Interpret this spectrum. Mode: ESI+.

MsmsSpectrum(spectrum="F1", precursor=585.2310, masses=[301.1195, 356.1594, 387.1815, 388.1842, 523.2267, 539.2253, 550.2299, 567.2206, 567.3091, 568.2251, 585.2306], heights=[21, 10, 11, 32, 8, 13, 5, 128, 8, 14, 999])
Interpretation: Tentative composition C29H38NaO11+. Collision energy 27.5.
Candidates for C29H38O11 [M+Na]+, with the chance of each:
- Schisandilactone b, CC1C(=O)OC2C1OC1(C)C2C2C3(O)OC4(CCC2(C)C1O)CC12OC(=O)CC1OC(C)(C)C2CC(O)C4C3=O, p=0.15
- none of these, p=0.85
Fragment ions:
- 301.1195 C19H18NaO2+
- 387.1815 C22H27O6+ loss of C7H11NaO5
- 539.2253 C28H36NaO9+ loss of CH2O2
- 567.2206 C29H36NaO10+ loss of H2O
- 585.2306 precursor

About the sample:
Source given for the study: Schisandra chinensis
MS platform: Q Exactive
Data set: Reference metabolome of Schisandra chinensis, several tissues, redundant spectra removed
